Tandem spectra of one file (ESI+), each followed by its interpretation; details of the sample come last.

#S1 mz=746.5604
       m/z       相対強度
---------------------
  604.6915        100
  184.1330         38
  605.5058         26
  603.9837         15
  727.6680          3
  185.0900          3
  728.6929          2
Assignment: Tentative composition C41H79NO8P+. What was isolated is the M+2 isotope of that ion. tR 21.1 min.

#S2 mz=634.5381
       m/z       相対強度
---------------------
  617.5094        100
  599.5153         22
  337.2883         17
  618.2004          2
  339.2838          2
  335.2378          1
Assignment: Likely inorganic or metal-containing ion. Confidence 0.65. tR 21.2 min.

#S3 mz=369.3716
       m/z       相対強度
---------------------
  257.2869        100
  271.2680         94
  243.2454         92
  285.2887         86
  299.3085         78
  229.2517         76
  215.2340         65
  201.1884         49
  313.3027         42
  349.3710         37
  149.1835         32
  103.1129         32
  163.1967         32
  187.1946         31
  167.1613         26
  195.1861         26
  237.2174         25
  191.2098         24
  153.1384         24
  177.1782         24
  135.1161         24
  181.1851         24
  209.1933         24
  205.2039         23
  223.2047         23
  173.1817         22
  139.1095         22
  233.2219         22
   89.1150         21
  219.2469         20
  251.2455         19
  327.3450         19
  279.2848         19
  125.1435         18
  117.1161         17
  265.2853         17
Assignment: Tentative composition C24H49O2+. Some main peaks are unassigned, so the spectrum may be mixed. tR 21.5 min.

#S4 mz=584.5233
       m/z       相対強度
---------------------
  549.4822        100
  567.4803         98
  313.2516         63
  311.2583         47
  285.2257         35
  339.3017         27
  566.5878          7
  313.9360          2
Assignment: Ion formula C35H70NO5+; adduct and structure open. tR 21.9 min.

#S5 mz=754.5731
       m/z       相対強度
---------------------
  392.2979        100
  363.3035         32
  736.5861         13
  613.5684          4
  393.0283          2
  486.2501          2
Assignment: Ion formula C43H81NO7P+; adduct and structure open. This scan alone may not settle the call. tR 22.3 min.

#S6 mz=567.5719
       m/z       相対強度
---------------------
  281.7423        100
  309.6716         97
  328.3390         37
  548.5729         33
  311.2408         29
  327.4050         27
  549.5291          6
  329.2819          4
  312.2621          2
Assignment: Tentative composition C36H73N2O2+. What was isolated is the M+2 isotope of that ion. tR 22.7 min.

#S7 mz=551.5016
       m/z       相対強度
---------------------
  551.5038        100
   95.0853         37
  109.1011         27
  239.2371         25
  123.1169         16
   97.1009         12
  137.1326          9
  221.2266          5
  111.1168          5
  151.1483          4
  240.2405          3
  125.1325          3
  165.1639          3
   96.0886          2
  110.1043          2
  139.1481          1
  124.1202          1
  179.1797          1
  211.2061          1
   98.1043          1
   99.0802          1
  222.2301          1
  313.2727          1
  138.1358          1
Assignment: Ion formula C35H67O4+; adduct and structure open. Confidence 1.00. tR 23.0 min.
Annotated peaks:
- 95.0853: C7H11+
- 97.1009: C7H13+
- 109.1011: C8H13+
- 111.1168: C8H15+
- 123.1169: C9H15+
- 125.1325: C9H17+
- 137.1326: C10H17+
- 151.1483: C11H19+
- 165.1639: C12H21+
- 221.2266: C16H29+
- 239.2371: C16H31O+
- 551.5038: precursor

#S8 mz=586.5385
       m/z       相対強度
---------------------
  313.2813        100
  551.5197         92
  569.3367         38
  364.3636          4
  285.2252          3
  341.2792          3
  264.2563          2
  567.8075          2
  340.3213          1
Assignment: Tentative composition C35H72NO5+. Some main peaks are unassigned, so the spectrum may be mixed. tR 23.1 min.

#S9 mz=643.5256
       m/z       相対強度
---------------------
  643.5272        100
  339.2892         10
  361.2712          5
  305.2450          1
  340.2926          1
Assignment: Ion C39H72NaO5+, likely [M+Na]+ of C39H72O5; structure open. Confidence 0.99. tR 23.2 min.
Annotated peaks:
- 305.2450: C18H34NaO2+
- 339.2892: C21H39O3+
- 361.2712: C21H38NaO3+
- 643.5272: precursor

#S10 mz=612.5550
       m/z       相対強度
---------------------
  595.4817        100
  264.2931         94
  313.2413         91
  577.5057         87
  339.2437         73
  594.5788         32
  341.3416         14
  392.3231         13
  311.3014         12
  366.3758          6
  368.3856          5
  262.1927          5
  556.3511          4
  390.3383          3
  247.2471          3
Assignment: Tentative composition C37H74NO5+. This scan alone may not settle the call. tR 23.3 min.

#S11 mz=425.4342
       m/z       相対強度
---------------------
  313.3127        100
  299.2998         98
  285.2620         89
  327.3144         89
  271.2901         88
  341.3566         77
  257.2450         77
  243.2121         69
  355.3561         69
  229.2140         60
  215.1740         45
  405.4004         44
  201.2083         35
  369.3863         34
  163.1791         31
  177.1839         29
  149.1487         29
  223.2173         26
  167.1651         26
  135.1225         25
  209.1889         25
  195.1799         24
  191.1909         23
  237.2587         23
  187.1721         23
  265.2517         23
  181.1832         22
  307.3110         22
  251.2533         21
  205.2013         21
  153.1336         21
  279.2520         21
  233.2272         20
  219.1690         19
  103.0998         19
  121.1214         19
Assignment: Tentative composition C28H57O2+. Some main peaks are unassigned, so the spectrum may be mixed. tR 24.1 min.

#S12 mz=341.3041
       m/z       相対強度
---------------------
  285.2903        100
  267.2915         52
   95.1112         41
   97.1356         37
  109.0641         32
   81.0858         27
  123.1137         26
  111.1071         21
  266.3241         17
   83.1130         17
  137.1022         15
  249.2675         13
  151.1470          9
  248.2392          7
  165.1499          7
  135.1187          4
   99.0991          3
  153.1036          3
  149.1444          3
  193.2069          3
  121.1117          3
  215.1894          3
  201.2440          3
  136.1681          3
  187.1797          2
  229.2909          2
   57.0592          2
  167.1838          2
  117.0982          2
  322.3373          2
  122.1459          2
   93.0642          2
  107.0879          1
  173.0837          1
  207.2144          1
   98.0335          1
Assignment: Tentative composition C21H41O3+. This scan alone may not settle the call. Some main peaks are unassigned, so the spectrum may be mixed. tR 24.2 min.

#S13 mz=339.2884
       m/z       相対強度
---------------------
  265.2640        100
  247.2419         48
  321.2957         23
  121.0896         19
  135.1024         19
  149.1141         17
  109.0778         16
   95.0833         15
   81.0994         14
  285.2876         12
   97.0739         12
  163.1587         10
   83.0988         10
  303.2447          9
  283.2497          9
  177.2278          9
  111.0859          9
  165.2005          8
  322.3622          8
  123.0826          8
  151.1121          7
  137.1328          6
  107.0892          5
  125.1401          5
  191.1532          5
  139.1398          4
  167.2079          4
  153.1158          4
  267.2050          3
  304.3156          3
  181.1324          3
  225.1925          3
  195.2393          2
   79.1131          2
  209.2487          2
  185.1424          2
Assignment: Tentative composition C21H39O3+. Some main peaks are unassigned, so the spectrum may be mixed. tR 24.2 min.

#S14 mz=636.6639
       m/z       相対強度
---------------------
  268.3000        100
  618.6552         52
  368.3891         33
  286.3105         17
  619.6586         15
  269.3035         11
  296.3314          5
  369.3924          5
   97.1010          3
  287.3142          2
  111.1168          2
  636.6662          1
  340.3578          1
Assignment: Tentatively N-[(2S,3R)-3-hydroxyoctadecan-2-yl]tetracosanamide, CCCCCCCCCCCCCCCCCCCCCCCC(=O)NC(C)C(O)CCCCCCCCCCCCCCC or a related isomer (C42H85NO2, [M+H]+). Confidence 0.52. tR 25.8 min.
Annotated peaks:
- 268.3000: C18H38N+
- 286.3105: C18H40NO+
- 296.3314: C20H42N+
- 368.3891: C24H50NO+
- 618.6552: C42H84NO+
- 636.6662: precursor
Structure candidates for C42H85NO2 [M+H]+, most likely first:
- N-[(2S,3R)-3-hydroxyoctadecan-2-yl]tetracosanamide, CCCCCCCCCCCCCCCCCCCCCCCC(=O)NC(C)C(O)CCCCCCCCCCCCCCC: 0.52
- N-(1-hydroxyoctadecan-2-yl)tetracosanamide, CCCCCCCCCCCCCCCCCCCCCCCC(=O)NC(CO)CCCCCCCCCCCCCCCC: 0.05
- other: 0.43

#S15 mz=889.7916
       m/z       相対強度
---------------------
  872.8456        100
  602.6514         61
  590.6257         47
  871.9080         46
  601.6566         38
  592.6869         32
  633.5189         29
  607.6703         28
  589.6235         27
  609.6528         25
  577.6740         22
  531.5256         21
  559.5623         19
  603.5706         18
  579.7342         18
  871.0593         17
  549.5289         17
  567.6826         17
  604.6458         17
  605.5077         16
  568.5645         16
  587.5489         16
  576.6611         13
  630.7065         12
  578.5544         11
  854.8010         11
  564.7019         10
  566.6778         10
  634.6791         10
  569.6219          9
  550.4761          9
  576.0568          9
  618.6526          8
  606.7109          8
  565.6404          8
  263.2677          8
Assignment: Tentative composition C55H105N2O6+. Another ion of the same compound would help confirm this. tR 27.6 min.

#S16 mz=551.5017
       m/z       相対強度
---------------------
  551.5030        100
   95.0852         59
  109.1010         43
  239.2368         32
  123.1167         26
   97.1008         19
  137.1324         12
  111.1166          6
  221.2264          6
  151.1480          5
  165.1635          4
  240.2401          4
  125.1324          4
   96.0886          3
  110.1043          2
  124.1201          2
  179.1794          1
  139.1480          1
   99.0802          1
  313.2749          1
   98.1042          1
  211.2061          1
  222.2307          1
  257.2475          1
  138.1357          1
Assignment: Ion formula C35H67O4+; adduct and structure open. Confidence 1.00. tR 28.0 min.
Annotated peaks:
- 95.0852: C7H11+
- 97.1008: C7H13+
- 109.1010: C8H13+
- 111.1166: C8H15+
- 123.1167: C9H15+
- 125.1324: C9H17+
- 137.1324: C10H17+
- 151.1480: C11H19+
- 165.1635: C12H21+
- 221.2264: C16H29+
- 239.2368: C16H31O+
- 551.5030: precursor

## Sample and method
Organism: Homo sapiens
This injection: method: LC-MS positive mode, Orbitrap Velos, CSH column; material: plasma; extract: modified Folch chloroform/methanol
Dataset: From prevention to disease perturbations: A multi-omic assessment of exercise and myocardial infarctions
